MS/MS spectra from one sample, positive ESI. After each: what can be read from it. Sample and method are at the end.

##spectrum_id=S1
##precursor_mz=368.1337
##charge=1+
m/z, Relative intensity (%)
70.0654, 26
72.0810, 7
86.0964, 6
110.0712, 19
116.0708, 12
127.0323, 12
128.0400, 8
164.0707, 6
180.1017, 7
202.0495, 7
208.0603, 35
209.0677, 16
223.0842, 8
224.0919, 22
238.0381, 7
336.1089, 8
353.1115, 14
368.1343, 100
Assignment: Losses from the precursor: CH4O to 336.1089. Small ions: 116.0708 C5H10NO2+, 110.0712 C5H8N3+, 86.0964 C5H12N+, 72.0810 C4H10N+, 70.0654 C4H8N+. Retention 0.8 min.

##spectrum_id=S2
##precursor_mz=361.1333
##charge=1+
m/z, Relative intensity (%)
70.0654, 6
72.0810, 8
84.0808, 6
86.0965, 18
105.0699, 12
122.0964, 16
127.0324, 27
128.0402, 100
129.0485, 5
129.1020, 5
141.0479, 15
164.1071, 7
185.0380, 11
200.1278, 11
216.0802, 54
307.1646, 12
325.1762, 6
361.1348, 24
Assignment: Ranked ion formulas (unconfirmed): C17H21N4O3S+, score 0.09. Small ions: 164.1071 C10H14NO+, 122.0964 C8H12N+, 105.0699 C8H9+, 86.0965 C5H12N+, 84.0808 C5H10N+, 72.0810 C4H10N+, 70.0654 C4H8N+. Retention 0.7 min.

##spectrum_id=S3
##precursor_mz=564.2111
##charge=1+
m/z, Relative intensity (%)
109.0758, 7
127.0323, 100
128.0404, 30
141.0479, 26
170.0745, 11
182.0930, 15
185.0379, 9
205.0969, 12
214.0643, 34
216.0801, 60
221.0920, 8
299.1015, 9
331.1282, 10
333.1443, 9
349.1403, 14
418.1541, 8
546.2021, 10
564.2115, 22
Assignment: Ranked ion formulas (unconfirmed): C25H34N5O8S+, score 0.15. Small ions: 109.0758 C6H9N2+. Retention 0.6 min.

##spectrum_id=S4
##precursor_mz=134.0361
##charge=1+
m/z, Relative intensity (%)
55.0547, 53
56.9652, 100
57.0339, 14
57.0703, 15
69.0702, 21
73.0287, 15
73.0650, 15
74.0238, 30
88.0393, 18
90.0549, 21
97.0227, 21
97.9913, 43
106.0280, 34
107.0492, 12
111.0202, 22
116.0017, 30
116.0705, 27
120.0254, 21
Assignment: Small ions: 73.0650 C4H9O+, 73.0287 C3H5O2+, 69.0702 C5H9+, 57.0703 C4H9+, 57.0339 C3H5O+, 55.0547 C4H7+. Retention 0.8 min.

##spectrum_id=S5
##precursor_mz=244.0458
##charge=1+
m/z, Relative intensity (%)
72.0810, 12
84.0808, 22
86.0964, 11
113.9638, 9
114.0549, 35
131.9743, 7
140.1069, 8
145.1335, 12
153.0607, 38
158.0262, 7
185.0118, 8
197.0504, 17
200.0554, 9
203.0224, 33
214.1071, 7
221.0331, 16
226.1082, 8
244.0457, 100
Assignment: Losses from the precursor: CO2 to 200.0554. Small ions: 114.0549 C5H8NO2+. Retention 0.8 min.

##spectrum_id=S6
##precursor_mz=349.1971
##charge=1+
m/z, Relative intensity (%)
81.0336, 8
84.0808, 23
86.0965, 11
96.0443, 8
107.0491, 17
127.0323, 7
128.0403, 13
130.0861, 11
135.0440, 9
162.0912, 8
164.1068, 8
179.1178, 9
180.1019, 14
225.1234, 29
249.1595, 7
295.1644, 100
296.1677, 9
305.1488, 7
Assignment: Ranked ion formulas (unconfirmed): C15H29N2O7+, score 0.24. Small ions: 130.0861 C6H12NO2+, 107.0491 C7H7O+, 96.0443 C5H6NO+, 86.0965 C5H12N+, 84.0808 C5H10N+, 81.0336 C5H5O+. Retention 0.4 min.

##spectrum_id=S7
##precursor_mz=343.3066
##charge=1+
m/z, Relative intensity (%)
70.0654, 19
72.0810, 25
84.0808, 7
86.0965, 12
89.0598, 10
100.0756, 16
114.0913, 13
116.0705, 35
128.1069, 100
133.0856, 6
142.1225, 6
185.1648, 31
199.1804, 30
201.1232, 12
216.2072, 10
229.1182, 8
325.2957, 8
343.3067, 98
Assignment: Ranked ion formulas (unconfirmed): C18H39N4O2+, score 0.81. Top candidate: [M+H]+ of C18H38N4O2. Under C18H39N4O2+: peaks explained: 325.2957 C18H37N4O+, 216.2072 C11H26N3O+, 199.1804 C11H23N2O+, 185.1648 C10H21N2O+, 142.1225 C8H16NO+, 128.1069 C7H14NO+, 116.0705 C5H10NO2+, 114.0913 C6H12NO+, 100.0756 C5H10NO+, 86.0965 C5H12N+, 84.0808 C5H10N+, 72.0810 C4H10N+, 70.0654 C4H8N+. Retention 0.5 min.

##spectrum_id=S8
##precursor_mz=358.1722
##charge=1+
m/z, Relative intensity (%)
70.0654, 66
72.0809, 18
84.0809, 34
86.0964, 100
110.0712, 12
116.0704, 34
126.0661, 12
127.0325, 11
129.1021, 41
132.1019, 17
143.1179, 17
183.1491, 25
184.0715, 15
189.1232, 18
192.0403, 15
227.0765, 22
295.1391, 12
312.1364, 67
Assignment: Small ions: 143.1179 C7H15N2O+, 132.1019 C6H14NO2+, 129.1021 C6H13N2O+, 126.0661 C5H8N3O+, 116.0704 C5H10NO2+, 110.0712 C5H8N3+, 86.0964 C5H12N+, 84.0809 C5H10N+, 72.0809 C4H10N+, 70.0654 C4H8N+. Retention 0.6 min.

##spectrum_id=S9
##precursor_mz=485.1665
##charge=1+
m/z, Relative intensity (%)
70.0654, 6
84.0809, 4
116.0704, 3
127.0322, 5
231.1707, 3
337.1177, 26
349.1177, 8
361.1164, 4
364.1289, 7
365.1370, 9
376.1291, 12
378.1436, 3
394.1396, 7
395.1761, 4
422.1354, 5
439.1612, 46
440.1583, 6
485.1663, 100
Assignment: Ranked ion formulas (unconfirmed): C23H25N4O8+, score 0.54. Top candidate: [M+H]+ of C23H24N4O8. Under C23H25N4O8+: peaks explained: 439.1612 C22H23N4O6+, 422.1354 C22H20N3O6+, 394.1396 C21H20N3O5+, 378.1436 C21H20N3O4+, 376.1291 C21H18N3O4+, 364.1289 C20H18N3O4+, 349.1177 C20H17N2O4+, 337.1177 C19H17N2O4+, 116.0704 C5H10NO2+, 84.0809 C5H10N+, 70.0654 C4H8N+. Losses from the precursor: CH2O2 to 439.1612. Retention 0.6 min.

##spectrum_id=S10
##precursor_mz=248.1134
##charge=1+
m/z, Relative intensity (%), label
70.0655, 2, C4H8N+
72.0809, 3, C4H10N+
84.0808, 2, C5H10N+
86.0964, 10, C5H12N+
102.0550, 4, C4H8NO2+
116.0706, 3, C5H10NO2+
128.0705, 3, C6H10NO2+
160.0761, 3, 
188.1643, 4, 
202.0890, 3, 
203.0225, 4, 
204.0816, 3, 
215.0803, 3, 
217.0961, 3, 
230.0448, 5, 
230.1032, 16, C10H16NO5+ (H2O lost)
231.0683, 2, 
248.1137, 100, precursor
Assignment: Tentative composition C10H18NO6+. This ion alone may not settle the call. Estimated probability 0.74. Retention 0.8 min.

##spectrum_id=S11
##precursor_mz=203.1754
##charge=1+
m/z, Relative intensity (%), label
57.0704, 4, C4H9+
60.0448, 3, 
72.0810, 3, 
84.0444, 2, 
84.9597, 17, 
86.0964, 13, C5H12N+
102.0549, 2, 
102.0913, 100, C5H12NO+
102.9701, 4, 
103.0945, 3, 
120.0656, 3, 
126.0549, 6, 
132.1017, 5, C6H14NO2+ (C4H9N lost)
138.0549, 8, 
144.0654, 2, 
158.0122, 2, 
176.0592, 5, 
185.0121, 2, 
Assignment: Tentative composition C10H23N2O2+. Likely class: Carboxylic acids and derivatives. Estimated probability 0.83. Retention 0.7 min.

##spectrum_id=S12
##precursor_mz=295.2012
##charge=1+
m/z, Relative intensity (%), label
70.0654, 7, C4H8N+
72.0810, 6, C4H10N+
73.0287, 5, C3H5O2+
84.0446, 8, C4H6NO+
84.0807, 9, C5H10N+
86.0964, 33, C5H12N+
100.0756, 33, C5H10NO+
105.0699, 90, C8H9+
114.0551, 6, C5H8NO2+
120.0808, 20, C8H10N+
122.0964, 100, C8H12N+
129.1024, 6, C6H13N2O+
160.0612, 9, 
166.0860, 9, C9H12NO2+
174.1128, 9, C8H16NO3+
180.0881, 6, 
231.1125, 5, 
277.1179, 5, 
Assignment: Tentative composition C16H27N2O3+. Estimated probability 0.59. Retention 0.7 min.

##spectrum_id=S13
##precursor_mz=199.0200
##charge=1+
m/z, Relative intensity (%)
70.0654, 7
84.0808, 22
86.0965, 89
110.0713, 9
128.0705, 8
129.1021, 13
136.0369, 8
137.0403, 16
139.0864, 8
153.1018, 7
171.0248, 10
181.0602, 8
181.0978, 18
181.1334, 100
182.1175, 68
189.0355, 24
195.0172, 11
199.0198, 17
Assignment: Losses from the precursor: CO to 171.0248. Retention 0.4 min.

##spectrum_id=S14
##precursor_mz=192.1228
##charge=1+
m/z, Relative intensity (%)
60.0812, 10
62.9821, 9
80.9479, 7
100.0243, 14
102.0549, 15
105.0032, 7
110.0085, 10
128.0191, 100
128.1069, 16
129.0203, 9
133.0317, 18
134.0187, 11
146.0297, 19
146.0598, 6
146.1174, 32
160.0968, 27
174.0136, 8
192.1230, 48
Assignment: Ion formula C8H18NO4+; adduct and structure open. This ion alone may not settle the call. Retention 0.3 min.

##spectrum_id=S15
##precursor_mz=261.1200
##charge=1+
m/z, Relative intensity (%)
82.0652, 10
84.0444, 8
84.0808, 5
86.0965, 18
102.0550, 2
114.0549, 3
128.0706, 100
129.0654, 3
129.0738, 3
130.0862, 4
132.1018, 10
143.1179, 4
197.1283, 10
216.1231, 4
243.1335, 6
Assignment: Ranked ion formulas (unconfirmed): C7H22N2O6P+, score 0.09. Small ions: 132.1018 C6H14NO2+, 128.0706 C6H10NO2+, 86.0965 C5H12N+, 84.0444 C4H6NO+, 82.0652 C5H8N+. Retention 0.6 min.

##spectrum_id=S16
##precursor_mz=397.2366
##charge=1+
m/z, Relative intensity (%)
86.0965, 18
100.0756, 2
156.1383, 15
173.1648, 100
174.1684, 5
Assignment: Small ions: 173.1648 C9H21N2O+, 156.1383 C9H18NO+, 86.0965 C5H12N+. Retention 0.5 min.

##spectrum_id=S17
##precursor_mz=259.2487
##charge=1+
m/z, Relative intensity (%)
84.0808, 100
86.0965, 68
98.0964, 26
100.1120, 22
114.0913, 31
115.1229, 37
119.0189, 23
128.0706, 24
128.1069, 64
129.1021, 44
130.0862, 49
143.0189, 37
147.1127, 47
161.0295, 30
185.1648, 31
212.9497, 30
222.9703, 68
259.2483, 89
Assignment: Small ions: 129.1021 C6H13N2O+, 128.1069 C7H14NO+, 115.1229 C6H15N2+, 114.0913 C6H12NO+, 100.1120 C6H14N+, 98.0964 C6H12N+, 86.0965 C5H12N+, 84.0808 C5H10N+. Retention 0.3 min.

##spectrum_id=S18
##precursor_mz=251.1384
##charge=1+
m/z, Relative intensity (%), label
56.9652, 17, 
72.0809, 6, C4H10N+
84.0808, 9, C5H10N+
86.0965, 15, C5H12N+
99.0441, 7, C5H7O2+
100.0756, 100, C5H10NO+
123.0804, 5, C8H11O+
129.1021, 5, C6H13N2O+
135.0915, 13, C8H11N2+
136.0616, 5, 
164.1069, 8, C10H14NO+ (C3H5NO2 lost)
183.1017, 6, C10H15O3+ (C3H4N2 lost)
198.0072, 6, 
215.0734, 6, 
223.9854, 24, 
233.0841, 36, 
241.9970, 33, 
251.1394, 30, precursor
Assignment: C13H19N2O3+; most likely C13H18N2O3 as [M+H]+. No structure assigned. Estimated probability 0.83. Retention 0.5 min.
Structure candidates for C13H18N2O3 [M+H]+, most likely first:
  N-(3-methoxyphenyl)-2-morpholin-4-ylacetamide, COc1cccc(NC(=O)CN2CCOCC2)c1 (0.19)
  N-(4-methoxyphenyl)-2-morpholin-4-ylacetamide, COc1ccc(NC(=O)CN2CCOCC2)cc1 (0.11)
  N-[4-(hydroxymethyl)phenyl]-2-morpholin-4-ylacetamide, O=C(CN1CCOCC1)Nc1ccc(CO)cc1 (0.06)
  N-(2-methoxyphenyl)-2-morpholin-4-ylacetamide, COc1ccccc1NC(=O)CN1CCOCC1 (0.05)
  Nc1ccc(OCC(=O)CN2CCOCC2)cc1 (in silico) (0.04)
  none of these (0.55)

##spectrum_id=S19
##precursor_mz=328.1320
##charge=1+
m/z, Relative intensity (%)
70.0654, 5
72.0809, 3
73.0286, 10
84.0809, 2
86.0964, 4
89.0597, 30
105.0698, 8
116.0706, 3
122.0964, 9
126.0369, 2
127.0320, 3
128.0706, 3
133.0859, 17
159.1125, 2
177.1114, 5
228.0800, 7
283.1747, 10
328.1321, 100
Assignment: Ranked ion formulas (unconfirmed): C14H22N3O4S+, score 0.43. Small ions: 133.0859 C6H13O3+, 128.0706 C6H10NO2+, 122.0964 C8H12N+, 116.0706 C5H10NO2+, 105.0698 C8H9+, 89.0597 C4H9O2+, 86.0964 C5H12N+, 84.0809 C5H10N+, 73.0286 C3H5O2+, 72.0809 C4H10N+, 70.0654 C4H8N+. Retention 0.7 min.

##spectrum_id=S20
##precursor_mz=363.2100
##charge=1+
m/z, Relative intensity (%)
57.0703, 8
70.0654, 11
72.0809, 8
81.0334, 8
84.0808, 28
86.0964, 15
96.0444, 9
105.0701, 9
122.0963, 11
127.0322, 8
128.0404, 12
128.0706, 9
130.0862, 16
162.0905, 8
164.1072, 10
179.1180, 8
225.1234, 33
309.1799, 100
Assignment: Losses from the precursor: 3 H2O to 309.1799. Small ions: 164.1072 C10H14NO+, 130.0862 C6H12NO2+, 128.0706 C6H10NO2+, 122.0963 C8H12N+, 105.0701 C8H9+, 96.0444 C5H6NO+, 86.0964 C5H12N+, 84.0808 C5H10N+, 81.0334 C5H5O+, 72.0809 C4H10N+, 70.0654 C4H8N+, 57.0703 C4H9+. Retention 0.7 min.

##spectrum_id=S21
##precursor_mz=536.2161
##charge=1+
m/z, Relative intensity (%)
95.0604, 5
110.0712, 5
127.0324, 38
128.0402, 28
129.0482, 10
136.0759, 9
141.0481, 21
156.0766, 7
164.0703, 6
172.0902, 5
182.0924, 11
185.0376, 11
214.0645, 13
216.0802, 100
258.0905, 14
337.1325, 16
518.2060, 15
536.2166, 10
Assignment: Ranked ion formulas (unconfirmed): C24H34N5O7S+, score 0.14. Losses from the precursor: H2O to 518.2060. Small ions: 156.0766 C6H10N3O2+, 136.0759 C8H10NO+, 110.0712 C5H8N3+. Retention 0.6 min.

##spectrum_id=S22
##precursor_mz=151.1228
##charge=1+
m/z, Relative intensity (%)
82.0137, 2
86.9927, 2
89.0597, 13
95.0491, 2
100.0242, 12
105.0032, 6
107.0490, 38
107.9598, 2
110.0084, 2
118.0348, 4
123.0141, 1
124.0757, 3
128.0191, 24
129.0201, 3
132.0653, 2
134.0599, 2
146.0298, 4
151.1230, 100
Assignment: Tentative composition C9H15N2+. This ion alone may not settle the call. Retention 0.7 min.

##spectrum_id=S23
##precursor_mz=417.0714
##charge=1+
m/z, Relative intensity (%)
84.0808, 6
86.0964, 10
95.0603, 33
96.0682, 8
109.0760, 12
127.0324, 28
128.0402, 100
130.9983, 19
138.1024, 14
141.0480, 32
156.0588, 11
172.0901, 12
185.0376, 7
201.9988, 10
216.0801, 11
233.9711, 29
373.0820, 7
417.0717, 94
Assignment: Small ions: 138.1024 C7H12N3+, 109.0760 C6H9N2+, 95.0603 C5H7N2+, 86.0964 C5H12N+, 84.0808 C5H10N+. Retention 0.5 min.

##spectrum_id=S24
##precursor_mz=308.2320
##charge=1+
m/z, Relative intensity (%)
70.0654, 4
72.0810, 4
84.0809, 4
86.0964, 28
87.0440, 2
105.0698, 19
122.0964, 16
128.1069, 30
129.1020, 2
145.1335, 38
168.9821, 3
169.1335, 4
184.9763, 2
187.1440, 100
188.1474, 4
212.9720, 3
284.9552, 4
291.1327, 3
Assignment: Ranked ion formulas (unconfirmed): C17H30N3O2+, score 0.20. Small ions: 145.1335 C7H17N2O+, 128.1069 C7H14NO+, 122.0964 C8H12N+, 105.0698 C8H9+, 86.0964 C5H12N+. Retention 0.7 min.

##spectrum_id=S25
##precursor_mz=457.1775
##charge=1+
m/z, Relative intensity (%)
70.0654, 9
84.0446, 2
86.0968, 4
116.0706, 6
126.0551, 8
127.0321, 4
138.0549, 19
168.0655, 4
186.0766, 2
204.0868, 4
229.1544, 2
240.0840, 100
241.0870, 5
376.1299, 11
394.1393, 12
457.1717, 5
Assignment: Ranked ion formulas (unconfirmed): C17H34N2O8PS+, score 0.10. Small ions: 138.0549 C7H8NO2+, 126.0551 C6H8NO2+, 116.0706 C5H10NO2+, 70.0654 C4H8N+. Retention 0.8 min.

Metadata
Source given for the study: environmental samples
Mass spectrometer: Q Exactive
Preparation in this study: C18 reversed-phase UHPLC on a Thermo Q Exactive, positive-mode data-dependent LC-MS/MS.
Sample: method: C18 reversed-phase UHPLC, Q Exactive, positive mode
Title: EMP 500 Metabolomics
MassIVE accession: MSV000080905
